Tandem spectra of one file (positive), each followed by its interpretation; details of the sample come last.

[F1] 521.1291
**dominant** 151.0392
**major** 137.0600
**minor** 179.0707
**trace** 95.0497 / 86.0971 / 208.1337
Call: Tentative composition C24H25O13+. Eluted at 11.6 min.
Peaks:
m/z 179.0707 C10H11O3+
m/z 151.0392 C8H7O3+
m/z 137.0600 C8H9O2+

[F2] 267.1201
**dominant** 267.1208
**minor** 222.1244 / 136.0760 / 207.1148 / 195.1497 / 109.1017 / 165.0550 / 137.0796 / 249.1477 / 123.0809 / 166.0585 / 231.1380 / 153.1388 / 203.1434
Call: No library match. No confident formula. By mass alone: 109.1017 C8H13+. Eluted at 11.6 min.

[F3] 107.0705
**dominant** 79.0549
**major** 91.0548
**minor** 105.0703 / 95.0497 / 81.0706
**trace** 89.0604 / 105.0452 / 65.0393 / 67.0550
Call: Ion formula C4H11O3+; adduct and structure open. A better scan would help confirm this. Much of the strong signal is not assigned to this ion. Eluted at 11.6 min.

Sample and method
Source given for the study: C57BL/6
MS platform: Q-Exactive
Study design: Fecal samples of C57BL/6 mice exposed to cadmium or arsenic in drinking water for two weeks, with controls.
Method: nanoLC Q-Exactive positive DDA
Title: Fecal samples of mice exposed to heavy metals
